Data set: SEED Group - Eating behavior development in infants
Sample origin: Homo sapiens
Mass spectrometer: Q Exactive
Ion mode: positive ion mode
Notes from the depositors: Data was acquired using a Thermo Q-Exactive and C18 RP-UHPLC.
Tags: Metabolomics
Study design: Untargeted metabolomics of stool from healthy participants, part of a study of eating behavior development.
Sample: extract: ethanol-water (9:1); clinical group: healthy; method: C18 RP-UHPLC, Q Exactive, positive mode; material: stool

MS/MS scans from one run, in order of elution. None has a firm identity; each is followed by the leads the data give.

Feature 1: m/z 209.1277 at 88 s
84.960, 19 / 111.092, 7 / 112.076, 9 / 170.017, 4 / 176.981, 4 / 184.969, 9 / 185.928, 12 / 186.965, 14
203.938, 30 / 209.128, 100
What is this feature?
Ion formula probably C11H17N2O2+. This scan alone may not settle the call.

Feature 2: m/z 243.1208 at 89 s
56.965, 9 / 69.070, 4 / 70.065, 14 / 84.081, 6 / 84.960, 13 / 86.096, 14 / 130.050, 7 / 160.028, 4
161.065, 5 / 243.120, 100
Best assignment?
Small ions: 86.096 C5H12N+, 84.081 C5H10N+, 70.065 C4H8N+, 69.070 C5H9+. Often a marker: 86.096 (leucine or isoleucine immonium), 84.081 (lysine or pipecolate immonium), 70.065 (proline immonium); isomers are possible.

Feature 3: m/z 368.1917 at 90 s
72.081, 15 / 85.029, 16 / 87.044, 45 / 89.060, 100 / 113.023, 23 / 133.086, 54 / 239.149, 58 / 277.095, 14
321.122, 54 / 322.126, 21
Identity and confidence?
Neutral losses: C5H7NO3 to 239.149. Candidate ion formulas, none certain: C15H30NO9+ (score 0.61, explains 70%). Assuming C15H30NO9+: peaks explained: 239.149 C10H23O6+, 113.023 C5H5O3+, 89.060 C4H9O2+, 87.044 C4H7O2+, 85.029 C4H5O2+.

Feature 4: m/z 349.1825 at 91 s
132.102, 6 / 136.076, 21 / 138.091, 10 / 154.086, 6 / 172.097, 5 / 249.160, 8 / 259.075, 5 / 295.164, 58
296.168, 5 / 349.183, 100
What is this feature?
Ion formula C14H30NaO8+; adduct and structure open. This scan alone may not settle the call.

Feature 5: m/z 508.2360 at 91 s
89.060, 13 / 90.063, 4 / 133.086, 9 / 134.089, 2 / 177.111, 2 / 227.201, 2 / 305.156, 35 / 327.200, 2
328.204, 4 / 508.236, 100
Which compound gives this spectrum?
Likely formula C20H39NO12 ([M+Na]+, ion C20H39NNaO12+).
Candidates for C20H39NO12 [M+Na]+, with the chance of each: CC(=O)NC1C(OCCOCCOCCOCCOCCOCCO)OC(CO)C(O)C1O (in silico) (21%); other (79%)
Peaks: 89.060: C4H9O2+; 227.201: C14H27O2+; 305.156: C12H26NaO7+; 327.200: C14H31O8+; 508.236: C20H39NNaO12+ precursor

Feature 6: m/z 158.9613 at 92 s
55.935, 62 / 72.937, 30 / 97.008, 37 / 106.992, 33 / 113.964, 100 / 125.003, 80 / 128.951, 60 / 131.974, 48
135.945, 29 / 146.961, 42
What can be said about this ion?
Likely inorganic or metal-containing ion.

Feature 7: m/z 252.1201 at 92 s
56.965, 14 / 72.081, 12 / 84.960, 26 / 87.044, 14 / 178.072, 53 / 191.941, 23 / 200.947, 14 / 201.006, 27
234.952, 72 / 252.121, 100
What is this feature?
Ion formula C11H19NNaO4+; adduct and structure open. This ion alone may not settle the call. Some main peaks are unassigned, so the spectrum may be mixed.

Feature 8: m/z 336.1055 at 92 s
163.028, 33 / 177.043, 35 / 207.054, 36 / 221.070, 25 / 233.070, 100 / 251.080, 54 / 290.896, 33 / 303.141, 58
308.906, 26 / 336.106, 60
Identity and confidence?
Unassigned.

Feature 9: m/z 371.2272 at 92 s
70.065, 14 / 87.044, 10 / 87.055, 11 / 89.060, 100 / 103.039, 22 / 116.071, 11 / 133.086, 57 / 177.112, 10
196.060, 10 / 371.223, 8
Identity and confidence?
Small ions: 116.071 C5H10NO2+, 103.039 C4H7O3+, 89.060 C4H9O2+, 87.055 C3H7N2O+, 87.044 C4H7O2+, 70.065 C4H8N+. Often a marker: 89.060 (polyethylene glycol unit); isomers are possible.

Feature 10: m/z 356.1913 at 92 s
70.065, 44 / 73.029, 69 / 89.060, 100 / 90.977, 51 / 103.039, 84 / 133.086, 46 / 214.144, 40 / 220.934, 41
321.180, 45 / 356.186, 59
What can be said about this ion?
Small ions: 103.039 C4H7O3+, 89.060 C4H9O2+, 73.029 C3H5O2+, 70.065 C4H8N+. Often a marker: 89.060 (polyethylene glycol unit), 70.065 (proline immonium); isomers are possible. Candidate ion formulas, none certain: C14H30NO9+ (score 0.26, explains 56%).

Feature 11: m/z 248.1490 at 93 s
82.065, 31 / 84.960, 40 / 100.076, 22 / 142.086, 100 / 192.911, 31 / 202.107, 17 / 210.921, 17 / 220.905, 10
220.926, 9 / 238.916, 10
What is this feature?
Likely formula C11H21NO5 ([M+H]+, ion C11H22NO5+). This scan alone may not settle the call.
Candidates for C11H21NO5 [M+H]+, with the chance of each: 5-[(2,4-dihydroxy-3,3-dimethylbutanoyl)amino]pentanoic acid, CC(C)(CO)C(O)C(=O)NCCCCC(=O)O (in silico) (12%); CC(O)C(=O)CCNC(=O)C(O)C(C)(C)CO (3%); other (85%)
Peaks: 82.065: C5H8N+; 100.076: C5H10NO+; 142.086: C7H12NO2+; 202.107: C9H16NO4+

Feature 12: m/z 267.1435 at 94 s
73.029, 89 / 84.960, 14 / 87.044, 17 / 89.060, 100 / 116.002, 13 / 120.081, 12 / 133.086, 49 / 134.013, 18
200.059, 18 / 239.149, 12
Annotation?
Neutral losses: CO to 239.149. Small ions: 120.081 C8H10N+, 89.060 C4H9O2+, 87.044 C4H7O2+, 73.029 C3H5O2+. Often a marker: 89.060 (polyethylene glycol unit); isomers are possible. Candidate ion formulas, none certain: C11H23O7+ (score 0.36, explains 45%).

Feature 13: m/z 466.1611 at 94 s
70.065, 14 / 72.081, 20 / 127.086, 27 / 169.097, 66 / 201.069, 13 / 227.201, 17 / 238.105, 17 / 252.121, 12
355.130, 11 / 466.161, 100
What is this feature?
Small ions: 169.097 C8H13N2O2+, 127.086 C6H11N2O+, 72.081 C4H10N+, 70.065 C4H8N+. Often a marker: 70.065 (proline immonium); isomers are possible. Candidate ion formulas, none certain: C25H28N3O2S2+ (score 0.29, explains 89%); C24H24N3O7+ (score 0.09, explains 83%).

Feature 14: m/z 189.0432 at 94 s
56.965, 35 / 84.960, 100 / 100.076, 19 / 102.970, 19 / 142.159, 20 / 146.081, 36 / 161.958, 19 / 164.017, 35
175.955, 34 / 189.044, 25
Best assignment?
Probably not a sample metabolite as such: calcium adduct ion, CaC6H13O4+.

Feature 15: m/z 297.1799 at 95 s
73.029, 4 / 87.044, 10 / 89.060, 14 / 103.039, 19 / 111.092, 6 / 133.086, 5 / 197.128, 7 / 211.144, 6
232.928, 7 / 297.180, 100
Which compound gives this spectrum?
Small ions: 111.092 C6H11N2+, 103.039 C4H7O3+, 89.060 C4H9O2+, 87.044 C4H7O2+, 73.029 C3H5O2+. Often a marker: 89.060 (polyethylene glycol unit); isomers are possible. Candidate ion formulas, none certain: C15H25N2O4+ (score 0.13, explains 76%).

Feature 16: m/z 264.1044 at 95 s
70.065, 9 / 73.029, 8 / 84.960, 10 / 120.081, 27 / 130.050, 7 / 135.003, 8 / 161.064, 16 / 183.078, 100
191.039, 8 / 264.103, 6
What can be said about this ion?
Small ions: 120.081 C8H10N+, 73.029 C3H5O2+, 70.065 C4H8N+. Often a marker: 120.081 (phenylalanine immonium); isomers are possible.

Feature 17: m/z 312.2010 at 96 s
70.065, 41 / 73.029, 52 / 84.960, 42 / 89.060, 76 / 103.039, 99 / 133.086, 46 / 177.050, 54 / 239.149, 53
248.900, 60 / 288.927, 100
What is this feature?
Small ions: 103.039 C4H7O3+, 89.060 C4H9O2+, 73.029 C3H5O2+, 70.065 C4H8N+. Often a marker: 89.060 (polyethylene glycol unit), 70.065 (proline immonium); isomers are possible.

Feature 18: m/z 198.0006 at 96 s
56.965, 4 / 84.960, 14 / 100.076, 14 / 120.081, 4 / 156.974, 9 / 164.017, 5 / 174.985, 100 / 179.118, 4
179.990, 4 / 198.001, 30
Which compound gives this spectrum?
Probably not a sample metabolite as such: calcium adduct ion, CaC5H8N3OS+.

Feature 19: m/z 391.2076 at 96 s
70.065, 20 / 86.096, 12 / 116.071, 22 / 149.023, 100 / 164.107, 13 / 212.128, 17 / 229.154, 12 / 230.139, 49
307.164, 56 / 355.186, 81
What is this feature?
Likely formula C17H30N2O8 ([M+H]+, ion C17H31N2O8+). Class: Carboxylic acids and derivatives. This scan alone may not settle the call.
Candidates for C17H30N2O8 [M+H]+, with the chance of each: CC(C)CC(NCC(=O)C(O)C(O)C(O)CO)C(=O)N1CCCC1C(=O)O (in silico) (12%); other (88%)
Peaks: 70.065: C4H8N+; 86.096: C5H12N+; 116.071: C5H10NO2+; 149.023: C8H5O3+; 164.107: C10H14NO+; 212.128: C11H18NO3+; 229.154: C11H21N2O3+; 230.139: C11H20NO4+; 307.164: C16H23N2O4+; 355.186: C17H27N2O6+

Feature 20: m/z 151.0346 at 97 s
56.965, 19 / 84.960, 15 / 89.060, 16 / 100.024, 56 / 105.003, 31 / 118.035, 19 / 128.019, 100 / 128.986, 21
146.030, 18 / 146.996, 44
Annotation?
Probably not a sample metabolite as such: magnesium adduct ion, MgC5H7N2O2+. This scan alone may not settle the call.

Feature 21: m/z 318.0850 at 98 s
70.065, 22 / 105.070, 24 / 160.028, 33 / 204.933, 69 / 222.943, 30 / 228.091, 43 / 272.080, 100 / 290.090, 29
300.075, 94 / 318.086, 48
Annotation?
Neutral losses: H2O to 300.075, CO to 290.090, CH2O2 to 272.080. Small ions: 105.070 C8H9+, 70.065 C4H8N+. Often a marker: 70.065 (proline immonium); isomers are possible.

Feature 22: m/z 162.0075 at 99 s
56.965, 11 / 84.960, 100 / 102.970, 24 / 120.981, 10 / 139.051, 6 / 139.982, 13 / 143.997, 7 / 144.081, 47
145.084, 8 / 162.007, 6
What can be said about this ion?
Likely metal adduct ion.

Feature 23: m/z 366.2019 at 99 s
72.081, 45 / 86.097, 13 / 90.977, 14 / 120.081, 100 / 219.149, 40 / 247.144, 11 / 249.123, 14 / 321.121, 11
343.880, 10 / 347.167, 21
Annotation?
Tentatively Thr-Phe-Val, CC(C)C(NC(=O)C(Cc1ccccc1)NC(=O)C(N)C(C)O)C(=O)O or a related isomer (C18H27N3O5, [M+H]+).
Peaks: 72.081: C4H10N+; 86.097: C5H12N+; 120.081: C8H10N+; 219.149: C13H19N2O+; 247.144: C14H19N2O2+; 249.123: C13H17N2O3+

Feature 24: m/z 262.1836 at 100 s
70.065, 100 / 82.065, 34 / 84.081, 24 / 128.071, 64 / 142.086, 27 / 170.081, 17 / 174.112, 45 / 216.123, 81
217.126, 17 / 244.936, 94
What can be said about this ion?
Small ions: 84.081 C5H10N+, 70.065 C4H8N+. Often a marker: 84.081 (lysine or pipecolate immonium), 70.065 (proline immonium); isomers are possible.

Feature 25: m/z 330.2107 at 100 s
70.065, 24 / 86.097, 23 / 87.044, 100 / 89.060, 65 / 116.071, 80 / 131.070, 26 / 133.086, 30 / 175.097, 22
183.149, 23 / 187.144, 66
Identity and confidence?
Ion formula probably C13H32NO8+. This scan alone may not settle the call.
Peaks: 87.044: C4H7O2+; 89.060: C4H9O2+; 131.070: C6H11O3+; 175.097: C8H15O4+

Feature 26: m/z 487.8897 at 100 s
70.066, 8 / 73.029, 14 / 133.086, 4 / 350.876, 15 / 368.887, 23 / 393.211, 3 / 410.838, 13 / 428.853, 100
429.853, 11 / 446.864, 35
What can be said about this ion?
Likely inorganic or metal-containing ion.

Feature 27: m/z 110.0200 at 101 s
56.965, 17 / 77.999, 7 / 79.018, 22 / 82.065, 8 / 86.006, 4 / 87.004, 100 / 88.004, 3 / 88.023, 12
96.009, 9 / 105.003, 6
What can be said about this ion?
Probably not a sample metabolite as such: magnesium adduct ion, MgC2H4N3O+. This scan alone may not settle the call.

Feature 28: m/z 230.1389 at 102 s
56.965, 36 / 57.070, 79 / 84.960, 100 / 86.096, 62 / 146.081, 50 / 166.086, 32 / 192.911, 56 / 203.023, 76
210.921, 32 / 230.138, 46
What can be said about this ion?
Ion formula C11H20NO4+; adduct and structure open. This scan alone may not settle the call.

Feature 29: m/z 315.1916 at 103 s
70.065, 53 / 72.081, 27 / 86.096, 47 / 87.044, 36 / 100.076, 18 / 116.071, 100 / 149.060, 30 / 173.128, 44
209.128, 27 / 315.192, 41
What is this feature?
Ion formula probably C15H27N2O5+. Class: Carboxylic acids and derivatives.
Candidates for C15H26N2O5 [M+H]+, with the chance of each: CCC(O)C(=O)NC(C(=O)N1CCCC1C(=O)O)C(C)CC (14%); CC(C)C(NC(=O)OC(C)(C)C)C(=O)N1CCCC1C(=O)O (10%); CCC(C)C(NC(=O)CC(C)O)C(=O)N1CCCC1C(=O)O (8%); other (68%)
Peaks: 70.065: C4H8N+; 72.081: C4H10N+; 86.096: C5H12N+; 87.044: C4H7O2+; 100.076: C5H10NO+; 116.071: C5H10NO2+; 149.060: C9H9O2+; 173.128: C8H17N2O2+; 209.128: C11H17N2O2+; 315.192: C15H27N2O5+ precursor

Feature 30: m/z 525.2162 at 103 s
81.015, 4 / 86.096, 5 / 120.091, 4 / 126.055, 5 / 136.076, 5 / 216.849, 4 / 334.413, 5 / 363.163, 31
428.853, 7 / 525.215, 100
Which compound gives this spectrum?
Neutral losses: C6H10O5 to 363.163. Small ions: 136.076 C8H10NO+, 126.055 C6H8NO2+, 86.096 C5H12N+. Often a marker: 136.076 (tyrosine immonium), 86.096 (leucine or isoleucine immonium); isomers are possible.

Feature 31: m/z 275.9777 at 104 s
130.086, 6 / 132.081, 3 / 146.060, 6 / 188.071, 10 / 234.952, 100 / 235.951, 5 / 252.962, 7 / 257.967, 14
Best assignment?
Likely inorganic or metal-containing ion.

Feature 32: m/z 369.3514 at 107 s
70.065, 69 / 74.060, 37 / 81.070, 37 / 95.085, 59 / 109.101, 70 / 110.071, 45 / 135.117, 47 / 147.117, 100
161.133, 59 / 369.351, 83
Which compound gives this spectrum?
Small ions: 161.133 C12H17+, 147.117 C11H15+, 135.117 C10H15+, 110.071 C5H8N3+, 109.101 C8H13+, 95.085 C7H11+, 81.070 C6H9+, 74.060 C3H8NO+, 70.065 C4H8N+. Often a marker: 110.071 (histidine immonium), 70.065 (proline immonium); isomers are possible.

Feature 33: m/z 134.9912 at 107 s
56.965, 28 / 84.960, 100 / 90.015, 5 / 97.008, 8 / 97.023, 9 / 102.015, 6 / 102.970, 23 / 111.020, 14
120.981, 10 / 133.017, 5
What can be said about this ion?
Likely inorganic or metal-containing ion. This scan alone may not settle the call.

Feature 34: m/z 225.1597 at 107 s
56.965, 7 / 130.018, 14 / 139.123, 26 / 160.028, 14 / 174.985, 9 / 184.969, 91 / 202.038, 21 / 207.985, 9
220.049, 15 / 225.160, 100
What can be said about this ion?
Ion formula probably C12H21N2O2+. Some main peaks are unassigned, so the spectrum may be mixed.
